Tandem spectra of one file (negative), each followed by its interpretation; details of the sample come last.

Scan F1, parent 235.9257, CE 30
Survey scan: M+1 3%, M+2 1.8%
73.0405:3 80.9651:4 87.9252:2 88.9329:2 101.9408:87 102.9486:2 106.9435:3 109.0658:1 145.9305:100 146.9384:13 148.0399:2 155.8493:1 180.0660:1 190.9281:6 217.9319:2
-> Likely inorganic or metal-containing ion. Confidence 0.80. It comes off at 77 s.

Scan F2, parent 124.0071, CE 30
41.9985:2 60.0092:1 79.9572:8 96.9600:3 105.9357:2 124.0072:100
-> [M-H]- of C2H7NO3S; probably Taurine, NCCS(=O)(=O)O or a near isomer. Confidence 0.78. It comes off at 77 s.
Ranked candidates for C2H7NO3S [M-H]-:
- 39% Taurine, NCCS(=O)(=O)O
- 11% dimethylsulfamic acid, CN(C)S(=O)(=O)O
- 50% other
Fragment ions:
- 41.9985: CNO- loss of CH6O2S
- 60.0092: CH2NO2- loss of CH4OS
- 124.0072: C2H6NO3S- (precursor)

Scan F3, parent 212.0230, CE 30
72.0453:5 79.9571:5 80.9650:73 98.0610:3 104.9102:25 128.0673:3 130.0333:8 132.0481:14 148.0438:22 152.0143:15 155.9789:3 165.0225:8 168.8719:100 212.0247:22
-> Tentative composition C5H10NO6S-. The spectrum may be mixed. It comes off at 77 s.

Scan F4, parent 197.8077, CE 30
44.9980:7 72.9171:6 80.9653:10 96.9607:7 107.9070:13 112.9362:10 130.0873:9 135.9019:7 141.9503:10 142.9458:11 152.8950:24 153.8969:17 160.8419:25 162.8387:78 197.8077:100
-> Likely inorganic or metal-containing ion. This scan alone may not settle the call. Confidence 0.78. The spectrum may be mixed. It comes off at 77 s.

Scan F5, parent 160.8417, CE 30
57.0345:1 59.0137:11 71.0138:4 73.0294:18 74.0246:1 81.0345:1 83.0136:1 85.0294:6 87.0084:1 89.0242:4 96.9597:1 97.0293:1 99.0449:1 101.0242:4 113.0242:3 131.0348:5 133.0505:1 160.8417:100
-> Unknown. It comes off at 78 s.

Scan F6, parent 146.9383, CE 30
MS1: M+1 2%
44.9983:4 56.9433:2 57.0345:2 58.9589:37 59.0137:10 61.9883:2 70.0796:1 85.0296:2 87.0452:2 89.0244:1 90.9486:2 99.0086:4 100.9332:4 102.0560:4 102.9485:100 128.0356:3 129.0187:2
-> Probably not a sample metabolite as such: iron adduct ion, FeC2H3O4-. Confidence 0.97. It comes off at 78 s.

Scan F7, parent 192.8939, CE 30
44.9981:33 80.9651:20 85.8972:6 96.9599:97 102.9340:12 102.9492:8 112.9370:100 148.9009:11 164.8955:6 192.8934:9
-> Likely inorganic or metal-containing ion. Confidence 0.80. The spectrum may be mixed. It comes off at 78 s.

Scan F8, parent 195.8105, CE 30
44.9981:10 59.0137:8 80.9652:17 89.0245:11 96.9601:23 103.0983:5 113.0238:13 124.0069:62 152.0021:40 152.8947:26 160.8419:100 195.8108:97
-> Likely inorganic or metal-containing ion. This scan alone may not settle the call. Confidence 0.78. The spectrum may be mixed. It comes off at 78 s.

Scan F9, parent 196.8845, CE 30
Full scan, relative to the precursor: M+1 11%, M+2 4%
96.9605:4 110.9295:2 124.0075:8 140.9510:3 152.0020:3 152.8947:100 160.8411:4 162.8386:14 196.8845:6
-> Likely inorganic or metal-containing ion. Confidence 0.80. It comes off at 78 s.

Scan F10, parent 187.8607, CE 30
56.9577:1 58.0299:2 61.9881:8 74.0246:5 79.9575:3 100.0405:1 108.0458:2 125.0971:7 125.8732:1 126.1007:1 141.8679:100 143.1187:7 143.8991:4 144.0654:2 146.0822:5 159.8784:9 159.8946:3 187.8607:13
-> Likely inorganic or metal-containing ion. Confidence 0.80. It comes off at 79 s.

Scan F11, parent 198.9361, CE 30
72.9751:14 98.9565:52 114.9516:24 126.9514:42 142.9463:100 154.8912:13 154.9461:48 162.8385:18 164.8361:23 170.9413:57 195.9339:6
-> Likely inorganic or metal-containing ion. Confidence 0.80. It comes off at 79 s.

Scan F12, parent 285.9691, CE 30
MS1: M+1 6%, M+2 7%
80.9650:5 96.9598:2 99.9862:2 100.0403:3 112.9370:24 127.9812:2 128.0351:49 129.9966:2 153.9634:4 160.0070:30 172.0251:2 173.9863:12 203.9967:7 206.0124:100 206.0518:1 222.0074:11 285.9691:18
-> Precursor loses SO3 to 206.0124. Candidate ion formulas, none certain: C6H8NO8S2-, score 0.74. The first would be C6H9NO8S2 as [M-H]-. If C6H8NO8S2-: assigned ions: 222.0074 C6H8NO6S-, 206.0124 C6H8NO5S-, 203.9967 C6H6NO5S-, 173.9863 C5H4NO4S-, 160.0070 C5H6NO3S-, 128.0351 C5H6NO3-, 112.9370 HO3S2-, 80.9650 HO3S-. It comes off at 79 s.

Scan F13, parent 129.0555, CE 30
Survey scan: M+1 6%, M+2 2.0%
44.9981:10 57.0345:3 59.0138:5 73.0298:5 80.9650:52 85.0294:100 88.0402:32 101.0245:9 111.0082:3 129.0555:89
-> Likely formula C6H10O3 ([M-H]-, ion C6H9O3-). Confidence 0.80. It comes off at 79 s.
Ranked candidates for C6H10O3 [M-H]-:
- 22% (Hydroxyethyl)methacrylate, C=C(C)C(=O)OCCO
- 78% other
Fragment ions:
- 44.9981: CHO2- loss of C5H8O
- 59.0138: C2H3O2- loss of C4H6O
- 73.0298: C3H5O2- loss of C3H4O
- 85.0294: C4H5O2- loss of C2H4O
- 101.0245: C4H5O3- loss of C2H4
- 129.0555: C6H9O3- (precursor)

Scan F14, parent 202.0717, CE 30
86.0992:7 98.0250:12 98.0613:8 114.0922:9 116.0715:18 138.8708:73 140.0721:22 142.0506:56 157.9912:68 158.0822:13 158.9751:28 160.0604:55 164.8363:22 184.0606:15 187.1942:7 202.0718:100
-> The ion is C8H12NO5-. Likely class: Carboxylic acids and derivatives. Confidence 1.00. The spectrum may be mixed. It comes off at 79 s.
Fragment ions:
- 98.0250: C4H4NO2-
- 98.0613: C5H8NO-
- 114.0922: C6H12NO- loss of C2O4
- 116.0715: C5H10NO2- loss of C3H2O3
- 140.0721: C7H10NO2- loss of CH2O3
- 142.0506: C6H8NO3- loss of C2H4O2
- 158.0822: C7H12NO3- loss of CO2
- 160.0604: C6H10NO4- loss of C2H2O
- 184.0606: C8H10NO4- loss of H2O
- 202.0718: C8H12NO5- (precursor)

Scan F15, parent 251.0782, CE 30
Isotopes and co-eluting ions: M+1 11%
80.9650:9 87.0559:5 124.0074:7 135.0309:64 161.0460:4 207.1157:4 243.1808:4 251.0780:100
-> [M-H]- of C10H12N4O4; best candidate, uncertain: Deoxyinosine, O=c1[nH]cnc2c1ncn2C1CC(O)C(CO)O1. Likely class: Purine nucleosides. Confidence 0.60. It comes off at 79 s.
Ranked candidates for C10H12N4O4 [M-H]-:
- 60% Deoxyinosine, O=c1[nH]cnc2c1ncn2C1CC(O)C(CO)O1
- 3% 1-[4-hydroxy-5-(hydroxymethyl)oxolan-2-yl]-7H-purin-6-one, O=c1c2[nH]cnc2ncn1C1CC(O)C(CO)O1
- 37% other
Fragment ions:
- 87.0559: C3H7N2O-
- 135.0309: C5H3N4O-
- 161.0460: C7H5N4O- loss of C3H6O3
- 251.0780: C10H11N4O4- (precursor)

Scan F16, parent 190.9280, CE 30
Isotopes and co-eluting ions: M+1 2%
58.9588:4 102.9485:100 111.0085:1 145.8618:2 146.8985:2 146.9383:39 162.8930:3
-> Likely inorganic or metal-containing ion. Confidence 0.80. It comes off at 79 s.

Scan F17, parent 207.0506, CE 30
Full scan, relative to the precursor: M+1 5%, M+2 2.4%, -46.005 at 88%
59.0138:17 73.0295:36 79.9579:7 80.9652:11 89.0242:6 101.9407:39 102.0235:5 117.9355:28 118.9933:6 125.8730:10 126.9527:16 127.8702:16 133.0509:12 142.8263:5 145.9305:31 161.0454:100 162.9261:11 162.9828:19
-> The ion is C7H11O7-. This scan alone may not settle the call. Some main peaks are unassigned, so the spectrum may be mixed. It comes off at 79 s.

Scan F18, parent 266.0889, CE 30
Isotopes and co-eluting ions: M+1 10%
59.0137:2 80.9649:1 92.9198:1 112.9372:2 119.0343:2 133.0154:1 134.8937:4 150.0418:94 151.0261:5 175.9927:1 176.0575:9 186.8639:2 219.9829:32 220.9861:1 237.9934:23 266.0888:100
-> [M-H]- of C10H13N5O4; best candidate, uncertain: 2'-Deoxyguanosine, N=c1nc(O)c2ncn(C3CC(O)C(CO)O3)c2[nH]1. Confidence 0.65. It comes off at 80 s.
Ranked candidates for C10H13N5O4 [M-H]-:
- 65% 2'-Deoxyguanosine, N=c1nc(O)c2ncn(C3CC(O)C(CO)O3)c2[nH]1
- 6% O=c1[nH]c(NC2CC(O)C(CO)O2)nc2nc[nH]c12
- 29% other
Fragment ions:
- 150.0418: C5H4N5O-
- 151.0261: C5H3N4O2-
- 176.0575: C7H6N5O- loss of C3H6O3
- 266.0888: C10H12N5O4- (precursor)

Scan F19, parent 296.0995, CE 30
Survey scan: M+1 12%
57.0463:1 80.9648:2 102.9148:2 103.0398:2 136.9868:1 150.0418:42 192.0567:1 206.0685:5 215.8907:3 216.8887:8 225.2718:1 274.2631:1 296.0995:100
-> Likely formula C11H15N5O5 ([M-H]-, ion C11H14N5O5-). This scan alone may not settle the call. Confidence 0.85. It comes off at 80 s.
Ranked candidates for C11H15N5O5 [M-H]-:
- 30% 2-O-Methylguanosine, COC1C(O)C(CO)OC1n1cnc2c(=O)[nH]c(N)nc21
- 5% COC1OC(n2cnc3c(=O)[nH]c(N)nc32)C(O)C1OC
- 5% CC1(O)C(CO)OC(n2cnc3c(=O)[nH]c(N)nc32)C1O
- 4% Nc1nc2c(ncn2C2OC(CO)C(CO)C2O)c(=O)[nH]1
- 3% Nc1nc2c(ncn2C2CC(O)C(O)C(CO)O2)c(=O)[nH]1
- 53% other
Fragment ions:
- 103.0398: C4H7O3-
- 150.0418: C5H4N5O-
- 206.0685: C8H8N5O2- loss of C3H6O3
- 296.0995: C11H14N5O5- (precursor)

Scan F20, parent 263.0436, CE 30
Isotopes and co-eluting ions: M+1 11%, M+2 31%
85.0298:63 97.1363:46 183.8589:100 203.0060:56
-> The ion is C9H12ClN2O5-. This scan alone may not settle the call. Some main peaks are unassigned, so the spectrum may be mixed. It comes off at 80 s.

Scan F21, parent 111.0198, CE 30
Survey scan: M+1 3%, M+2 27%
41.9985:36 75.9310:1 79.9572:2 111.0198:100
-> Likely formula C4H4N2O2 ([M-H]-, ion C4H3N2O2-). Confidence 0.78. It comes off at 80 s.
Ranked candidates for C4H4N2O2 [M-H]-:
- 41% Uracil, O=c1cc[nH]c(=O)[nH]1
- 59% other
Fragment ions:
- 41.9985: CNO- loss of C3H3NO
- 111.0198: C4H3N2O2- (precursor)

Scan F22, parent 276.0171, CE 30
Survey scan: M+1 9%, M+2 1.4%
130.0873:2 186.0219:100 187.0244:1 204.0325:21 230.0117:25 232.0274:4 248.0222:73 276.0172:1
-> Tentative composition C9H10NO7S-. Confidence 0.67. It comes off at 81 s.
Fragment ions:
- 186.0219: C7H8NO3S- loss of C2H2O4
- 204.0325: C7H10NO4S- loss of C2O3
- 230.0117: C8H8NO5S- loss of CH2O2
- 232.0274: C8H10NO5S- loss of CO2
- 248.0222: C8H10NO6S- loss of CO
- 276.0172: C9H10NO7S- (precursor)

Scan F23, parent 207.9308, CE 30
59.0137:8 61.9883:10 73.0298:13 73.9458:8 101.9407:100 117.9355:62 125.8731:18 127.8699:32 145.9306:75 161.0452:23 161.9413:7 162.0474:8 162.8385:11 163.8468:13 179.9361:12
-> Likely inorganic or metal-containing ion. Confidence 0.80. It comes off at 81 s.

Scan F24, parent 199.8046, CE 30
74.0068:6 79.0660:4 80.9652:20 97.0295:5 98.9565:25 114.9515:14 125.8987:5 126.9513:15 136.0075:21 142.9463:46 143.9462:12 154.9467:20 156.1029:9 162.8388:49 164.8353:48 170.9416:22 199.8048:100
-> Likely inorganic or metal-containing ion. Confidence 0.80. The spectrum may be mixed. It comes off at 81 s.

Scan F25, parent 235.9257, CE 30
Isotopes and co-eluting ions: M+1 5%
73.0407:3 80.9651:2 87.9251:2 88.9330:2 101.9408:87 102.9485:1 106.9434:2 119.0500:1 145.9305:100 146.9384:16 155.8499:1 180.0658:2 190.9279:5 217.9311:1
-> Likely inorganic or metal-containing ion. Confidence 0.80. It comes off at 81 s.

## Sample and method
Organism or sample type: Mus musculus
Instrument: Thermo Orbitrap Exploris 120
Preparation in this study: Ileal contents extracted with 80% methanol-water by vortex and ultrasonication at low temperature; ACQUITY UPLC HSS T3 column; Thermo Orbitrap Exploris 120, DDA, positive and negative HESI modes; QC injected periodically.
Time: 8 weeks
Extract: 80% methanol-water
Material: ileal contents
Strain: C57BL/6J
Dose: 0 mg/kg
Treatment: saline control (gavage)
Data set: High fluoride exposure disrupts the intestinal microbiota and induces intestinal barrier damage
